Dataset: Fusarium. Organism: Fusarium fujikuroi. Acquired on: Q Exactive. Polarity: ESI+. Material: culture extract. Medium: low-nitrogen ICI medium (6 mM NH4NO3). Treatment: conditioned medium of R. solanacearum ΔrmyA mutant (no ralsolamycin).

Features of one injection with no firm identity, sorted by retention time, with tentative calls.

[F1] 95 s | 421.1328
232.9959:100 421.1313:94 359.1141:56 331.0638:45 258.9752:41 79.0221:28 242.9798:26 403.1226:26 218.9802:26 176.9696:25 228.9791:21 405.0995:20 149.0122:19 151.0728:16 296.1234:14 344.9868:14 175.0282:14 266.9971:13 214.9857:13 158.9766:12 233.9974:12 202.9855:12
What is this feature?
Reads as metal adduct ion. Estimated probability 0.54.

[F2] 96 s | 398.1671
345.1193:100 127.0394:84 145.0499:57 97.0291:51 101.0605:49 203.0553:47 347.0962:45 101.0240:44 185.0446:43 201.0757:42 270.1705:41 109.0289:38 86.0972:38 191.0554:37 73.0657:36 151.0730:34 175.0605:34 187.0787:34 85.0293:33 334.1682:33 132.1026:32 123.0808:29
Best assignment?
Tentative formulas, best first: C16H32NO6S2+ (score 0.27, explains 91%). Small ions: 127.0394 C6H7O3+, 109.0289 C6H5O2+, 101.0605 C5H9O2+, 101.0240 C4H5O3+, 97.0291 C5H5O2+, 86.0972 C5H12N+, 85.0293 C4H5O2+, 73.0657 C4H9O+. Commonly read as 86.0972 (leucine or isoleucine immonium), though other structures fit.

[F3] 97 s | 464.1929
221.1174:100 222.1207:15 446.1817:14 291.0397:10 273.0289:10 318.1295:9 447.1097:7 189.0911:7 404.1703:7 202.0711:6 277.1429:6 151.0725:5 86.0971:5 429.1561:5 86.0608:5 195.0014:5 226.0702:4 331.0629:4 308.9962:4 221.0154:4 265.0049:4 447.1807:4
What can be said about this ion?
Small ions: 86.0971 C5H12N+.

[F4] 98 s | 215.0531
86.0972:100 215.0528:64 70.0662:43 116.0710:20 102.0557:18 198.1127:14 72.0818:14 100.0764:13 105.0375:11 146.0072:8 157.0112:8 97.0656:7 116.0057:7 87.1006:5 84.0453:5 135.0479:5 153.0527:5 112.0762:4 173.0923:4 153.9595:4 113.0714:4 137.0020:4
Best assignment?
No annotation.

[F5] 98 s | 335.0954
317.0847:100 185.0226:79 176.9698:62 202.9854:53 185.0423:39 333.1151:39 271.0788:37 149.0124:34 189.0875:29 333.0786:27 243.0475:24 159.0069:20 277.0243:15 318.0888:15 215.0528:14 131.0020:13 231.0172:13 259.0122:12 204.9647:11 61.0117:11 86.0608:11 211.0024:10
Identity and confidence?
Small ions: 86.0608 C4H8NO+.

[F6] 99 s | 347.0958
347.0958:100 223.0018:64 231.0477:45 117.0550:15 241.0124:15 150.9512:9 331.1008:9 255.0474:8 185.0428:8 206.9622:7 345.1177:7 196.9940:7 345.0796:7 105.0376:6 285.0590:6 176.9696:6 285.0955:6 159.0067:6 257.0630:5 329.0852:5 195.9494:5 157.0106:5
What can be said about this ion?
Ion formula probably C12H20NaO10+. This scan alone may not settle the call.

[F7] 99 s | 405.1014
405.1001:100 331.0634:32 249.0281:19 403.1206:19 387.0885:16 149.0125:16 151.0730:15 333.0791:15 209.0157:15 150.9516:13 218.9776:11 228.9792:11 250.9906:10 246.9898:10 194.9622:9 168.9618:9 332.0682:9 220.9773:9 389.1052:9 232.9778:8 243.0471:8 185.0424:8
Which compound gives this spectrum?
Reads as iron adduct ion (FeC14H27N3O5S+). Estimated probability 0.72.

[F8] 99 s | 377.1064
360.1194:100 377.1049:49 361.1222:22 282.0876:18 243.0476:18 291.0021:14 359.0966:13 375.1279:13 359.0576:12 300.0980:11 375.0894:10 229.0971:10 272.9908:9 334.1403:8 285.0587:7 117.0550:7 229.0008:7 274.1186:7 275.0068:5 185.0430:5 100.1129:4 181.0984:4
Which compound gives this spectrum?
Mass differences fit H2O to 359.0966. Small ions: 117.0550 C5H9O3+.

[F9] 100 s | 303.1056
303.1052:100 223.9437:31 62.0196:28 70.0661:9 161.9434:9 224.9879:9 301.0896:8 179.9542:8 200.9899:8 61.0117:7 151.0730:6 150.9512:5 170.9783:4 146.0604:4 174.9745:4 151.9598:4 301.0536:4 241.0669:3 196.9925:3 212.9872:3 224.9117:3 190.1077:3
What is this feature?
Reads as metal adduct ion. Estimated probability 0.53.

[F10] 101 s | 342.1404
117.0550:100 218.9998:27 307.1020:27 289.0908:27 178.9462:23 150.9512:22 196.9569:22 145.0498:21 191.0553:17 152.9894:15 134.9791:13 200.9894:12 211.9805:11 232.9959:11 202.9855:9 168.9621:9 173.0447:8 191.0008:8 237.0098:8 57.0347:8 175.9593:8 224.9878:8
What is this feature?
Ion formula probably C12H24NO10+. This scan alone may not settle the call.

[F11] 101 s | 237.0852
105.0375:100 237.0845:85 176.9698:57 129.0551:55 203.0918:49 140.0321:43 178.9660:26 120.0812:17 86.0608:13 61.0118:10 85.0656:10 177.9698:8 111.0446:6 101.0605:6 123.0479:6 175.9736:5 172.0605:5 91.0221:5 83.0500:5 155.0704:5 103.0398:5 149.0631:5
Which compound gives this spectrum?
Small ions: 129.0551 C6H9O3+, 111.0446 C6H7O2+, 101.0605 C5H9O2+, 86.0608 C4H8NO+, 85.0656 C5H9O+.

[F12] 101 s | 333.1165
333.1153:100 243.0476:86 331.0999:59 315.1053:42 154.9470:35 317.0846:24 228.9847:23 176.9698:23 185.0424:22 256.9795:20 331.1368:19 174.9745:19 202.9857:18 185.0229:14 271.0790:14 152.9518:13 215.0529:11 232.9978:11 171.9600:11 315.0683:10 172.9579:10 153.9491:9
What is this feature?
Ion formula probably C12H22NaO9+. This scan alone may not settle the call.

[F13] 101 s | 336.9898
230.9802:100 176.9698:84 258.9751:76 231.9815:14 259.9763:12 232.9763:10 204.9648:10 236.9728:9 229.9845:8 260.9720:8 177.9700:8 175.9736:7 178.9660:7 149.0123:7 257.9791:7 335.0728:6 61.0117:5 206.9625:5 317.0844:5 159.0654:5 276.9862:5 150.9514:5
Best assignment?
Reads as inorganic or metal-containing ion. Estimated probability 0.80.

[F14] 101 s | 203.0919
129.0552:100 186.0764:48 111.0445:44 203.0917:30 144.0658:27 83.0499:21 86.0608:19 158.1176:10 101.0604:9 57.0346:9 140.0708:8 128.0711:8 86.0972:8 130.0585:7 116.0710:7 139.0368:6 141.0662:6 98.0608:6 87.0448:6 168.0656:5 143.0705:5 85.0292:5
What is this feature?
Ion formula probably C9H15O5+. The call may need more than this one scan. Estimated probability 0.55.

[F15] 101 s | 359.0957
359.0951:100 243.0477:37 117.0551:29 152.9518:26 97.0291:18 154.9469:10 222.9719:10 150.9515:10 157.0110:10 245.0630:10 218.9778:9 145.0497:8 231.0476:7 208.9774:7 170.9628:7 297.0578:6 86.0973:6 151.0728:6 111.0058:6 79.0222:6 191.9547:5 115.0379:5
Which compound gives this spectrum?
Small ions: 117.0551 C5H9O3+, 97.0291 C5H5O2+, 86.0973 C5H12N+. Commonly read as 86.0973 (leucine or isoleucine immonium), though other structures fit.

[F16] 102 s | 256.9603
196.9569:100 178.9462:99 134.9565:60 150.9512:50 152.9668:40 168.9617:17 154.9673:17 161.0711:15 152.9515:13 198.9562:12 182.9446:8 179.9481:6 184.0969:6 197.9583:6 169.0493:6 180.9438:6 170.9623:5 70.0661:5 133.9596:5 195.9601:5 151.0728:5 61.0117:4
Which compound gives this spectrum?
Reads as inorganic or metal-containing ion. Estimated probability 0.80.

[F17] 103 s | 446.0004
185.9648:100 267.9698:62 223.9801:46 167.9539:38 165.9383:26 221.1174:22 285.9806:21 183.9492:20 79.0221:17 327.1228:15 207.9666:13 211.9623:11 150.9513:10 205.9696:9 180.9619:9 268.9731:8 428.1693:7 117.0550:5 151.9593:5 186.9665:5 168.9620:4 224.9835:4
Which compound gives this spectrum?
Reads as inorganic or metal-containing ion. Estimated probability 0.80.

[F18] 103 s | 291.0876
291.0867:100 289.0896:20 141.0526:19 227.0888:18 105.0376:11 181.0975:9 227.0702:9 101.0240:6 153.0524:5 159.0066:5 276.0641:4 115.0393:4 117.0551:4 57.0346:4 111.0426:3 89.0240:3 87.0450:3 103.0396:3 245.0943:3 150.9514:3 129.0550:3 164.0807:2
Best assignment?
Small ions: 129.0550 C6H9O3+, 117.0551 C5H9O3+, 115.0393 C5H7O3+, 103.0396 C4H7O3+, 101.0240 C4H5O3+, 89.0240 C3H5O3+, 87.0450 C4H7O2+.

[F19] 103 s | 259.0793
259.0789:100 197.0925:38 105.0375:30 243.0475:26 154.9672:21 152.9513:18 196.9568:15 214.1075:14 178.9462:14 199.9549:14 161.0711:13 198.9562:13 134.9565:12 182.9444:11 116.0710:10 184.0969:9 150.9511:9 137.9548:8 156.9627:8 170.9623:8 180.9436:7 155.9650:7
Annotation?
Small ions: 116.0710 C5H10NO2+.

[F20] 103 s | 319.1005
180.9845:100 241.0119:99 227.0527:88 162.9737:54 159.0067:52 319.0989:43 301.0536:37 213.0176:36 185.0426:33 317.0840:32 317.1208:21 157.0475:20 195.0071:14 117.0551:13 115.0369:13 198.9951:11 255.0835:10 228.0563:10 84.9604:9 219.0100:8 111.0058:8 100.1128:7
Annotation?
Ion formula probably C11H20NaO9+. This scan alone may not settle the call. Some main peaks are unassigned, so the spectrum may be mixed.

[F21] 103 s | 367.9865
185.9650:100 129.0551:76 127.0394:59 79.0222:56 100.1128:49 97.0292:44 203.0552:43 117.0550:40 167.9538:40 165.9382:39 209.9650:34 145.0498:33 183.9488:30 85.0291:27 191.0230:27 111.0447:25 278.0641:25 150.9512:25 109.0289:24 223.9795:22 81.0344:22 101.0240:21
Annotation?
Small ions: 129.0551 C6H9O3+, 127.0394 C6H7O3+, 117.0550 C5H9O3+, 111.0447 C6H7O2+, 109.0289 C6H5O2+, 100.1128 C6H14N+, 97.0292 C5H5O2+, 85.0291 C4H5O2+.

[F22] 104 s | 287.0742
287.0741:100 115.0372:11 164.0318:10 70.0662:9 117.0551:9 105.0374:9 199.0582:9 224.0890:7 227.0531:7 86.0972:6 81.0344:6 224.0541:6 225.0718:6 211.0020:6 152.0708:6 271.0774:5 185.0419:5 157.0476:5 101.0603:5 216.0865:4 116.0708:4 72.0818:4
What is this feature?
Mass differences fit C2H4O2 to 227.0531. Small ions: 117.0551 C5H9O3+, 116.0708 C5H10NO2+, 101.0603 C5H9O2+, 86.0972 C5H12N+, 81.0344 C5H5O+. Commonly read as 86.0972 (leucine or isoleucine immonium), though other structures fit.
